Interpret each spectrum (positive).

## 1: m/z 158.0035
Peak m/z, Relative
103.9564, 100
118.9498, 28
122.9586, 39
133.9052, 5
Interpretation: Reads as inorganic or metal-containing ion. RT 9.8 min.

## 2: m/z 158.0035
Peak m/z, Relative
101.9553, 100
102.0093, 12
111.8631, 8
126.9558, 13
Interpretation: Reads as inorganic or metal-containing ion. RT 3.9 min.

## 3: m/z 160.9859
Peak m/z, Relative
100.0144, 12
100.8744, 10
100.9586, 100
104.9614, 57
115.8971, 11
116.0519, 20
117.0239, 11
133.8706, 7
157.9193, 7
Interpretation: Reads as inorganic or metal-containing ion. RT 3.4 min.

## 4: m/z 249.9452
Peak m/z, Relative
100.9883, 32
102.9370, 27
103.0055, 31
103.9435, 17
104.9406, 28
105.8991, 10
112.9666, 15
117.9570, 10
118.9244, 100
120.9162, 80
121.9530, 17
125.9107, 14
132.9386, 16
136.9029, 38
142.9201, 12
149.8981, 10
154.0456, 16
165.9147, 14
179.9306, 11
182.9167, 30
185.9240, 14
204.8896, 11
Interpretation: Reads as inorganic or metal-containing ion. RT 3.1 min.

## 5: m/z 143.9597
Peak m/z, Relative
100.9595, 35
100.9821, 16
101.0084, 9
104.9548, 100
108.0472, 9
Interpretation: Reads as inorganic or metal-containing ion. RT 6.8 min.

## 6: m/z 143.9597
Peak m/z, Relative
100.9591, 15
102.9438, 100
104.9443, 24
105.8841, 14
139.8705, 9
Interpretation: Reads as inorganic or metal-containing ion. RT 2.2 min.

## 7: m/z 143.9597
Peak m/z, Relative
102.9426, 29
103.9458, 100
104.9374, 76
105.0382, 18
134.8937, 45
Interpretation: Reads as inorganic or metal-containing ion. RT 3.3 min.

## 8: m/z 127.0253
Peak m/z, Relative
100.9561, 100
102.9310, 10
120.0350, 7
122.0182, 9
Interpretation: Reads as inorganic or metal-containing ion. RT 3.3 min.

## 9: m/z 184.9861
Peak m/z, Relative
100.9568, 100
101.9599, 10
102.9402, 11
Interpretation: Reads as inorganic or metal-containing ion. RT 3.0 min.

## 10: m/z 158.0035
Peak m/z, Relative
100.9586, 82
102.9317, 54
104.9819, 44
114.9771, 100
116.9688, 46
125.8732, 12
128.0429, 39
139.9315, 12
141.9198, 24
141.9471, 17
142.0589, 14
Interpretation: Reads as inorganic or metal-containing ion. RT 0.4 min.

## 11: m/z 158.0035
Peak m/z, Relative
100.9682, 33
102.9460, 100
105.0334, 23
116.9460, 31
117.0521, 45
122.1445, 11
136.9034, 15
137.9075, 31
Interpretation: Reads as inorganic or metal-containing ion. RT 8.3 min.

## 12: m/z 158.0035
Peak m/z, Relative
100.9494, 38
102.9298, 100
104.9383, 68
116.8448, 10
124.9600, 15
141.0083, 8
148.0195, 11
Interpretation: Reads as inorganic or metal-containing ion. RT 0.9 min.

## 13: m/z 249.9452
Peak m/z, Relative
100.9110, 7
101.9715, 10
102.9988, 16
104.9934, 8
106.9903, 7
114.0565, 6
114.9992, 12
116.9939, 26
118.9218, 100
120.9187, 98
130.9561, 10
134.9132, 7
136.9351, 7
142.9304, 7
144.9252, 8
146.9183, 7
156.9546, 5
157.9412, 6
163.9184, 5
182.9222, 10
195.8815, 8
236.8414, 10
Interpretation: Reads as inorganic or metal-containing ion. RT 5.6 min.

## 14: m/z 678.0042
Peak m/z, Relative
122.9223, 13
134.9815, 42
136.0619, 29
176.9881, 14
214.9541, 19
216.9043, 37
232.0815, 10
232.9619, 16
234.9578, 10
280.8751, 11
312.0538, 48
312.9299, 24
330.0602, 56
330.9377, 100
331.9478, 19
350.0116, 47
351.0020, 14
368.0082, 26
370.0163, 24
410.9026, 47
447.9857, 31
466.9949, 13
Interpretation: Best ion formula, uncertain: C15H24KN5O17P3+. RT 1.5 min.
Assigned peaks: 370.0163 C12H8N3O11+; 312.9299 C6H4KN4O5P2+; 234.9578 C2H3O13+

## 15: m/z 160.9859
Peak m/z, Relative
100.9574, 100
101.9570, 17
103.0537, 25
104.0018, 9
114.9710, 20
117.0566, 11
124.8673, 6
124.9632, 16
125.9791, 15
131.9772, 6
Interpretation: Reads as inorganic or metal-containing ion. RT 10.2 min.

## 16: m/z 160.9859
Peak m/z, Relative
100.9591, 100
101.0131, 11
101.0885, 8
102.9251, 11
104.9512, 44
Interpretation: Reads as inorganic or metal-containing ion. RT 1.2 min.

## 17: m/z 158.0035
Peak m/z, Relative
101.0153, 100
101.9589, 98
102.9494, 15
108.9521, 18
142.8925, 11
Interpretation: Reads as inorganic or metal-containing ion. RT 7.9 min.

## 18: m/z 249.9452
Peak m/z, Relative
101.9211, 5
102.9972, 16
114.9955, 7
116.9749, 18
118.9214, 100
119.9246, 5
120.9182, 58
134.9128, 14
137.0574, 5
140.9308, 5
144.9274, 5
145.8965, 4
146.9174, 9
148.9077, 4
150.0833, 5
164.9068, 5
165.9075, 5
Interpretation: Reads as inorganic or metal-containing ion. RT 1.3 min.

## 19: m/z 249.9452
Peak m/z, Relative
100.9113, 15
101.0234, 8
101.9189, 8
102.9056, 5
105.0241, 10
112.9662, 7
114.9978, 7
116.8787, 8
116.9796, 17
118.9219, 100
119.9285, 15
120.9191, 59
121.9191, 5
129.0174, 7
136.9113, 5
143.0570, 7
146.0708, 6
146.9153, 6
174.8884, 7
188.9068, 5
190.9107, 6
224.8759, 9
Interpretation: Reads as inorganic or metal-containing ion. RT 9.0 min.

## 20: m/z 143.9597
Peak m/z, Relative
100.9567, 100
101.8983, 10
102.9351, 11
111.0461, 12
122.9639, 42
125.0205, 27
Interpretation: Reads as inorganic or metal-containing ion. RT 8.8 min.

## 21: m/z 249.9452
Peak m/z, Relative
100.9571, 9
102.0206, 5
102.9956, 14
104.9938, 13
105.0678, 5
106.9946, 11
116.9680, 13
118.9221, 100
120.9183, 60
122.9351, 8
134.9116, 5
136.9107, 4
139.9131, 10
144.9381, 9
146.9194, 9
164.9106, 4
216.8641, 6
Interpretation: Reads as inorganic or metal-containing ion. RT 6.2 min.

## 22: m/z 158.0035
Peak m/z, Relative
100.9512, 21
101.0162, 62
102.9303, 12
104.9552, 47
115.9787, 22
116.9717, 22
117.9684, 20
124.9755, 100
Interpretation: Reads as inorganic or metal-containing ion. RT 6.2 min.

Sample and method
Acquired on: 6530 QTOF/MS
Run type: blank
Study: sildenafil citrate in vitro metabolism data at human, rat, mouse, monkey, dog microsome
Tags: sildenafil, liver microsome, metabolite, metabolism
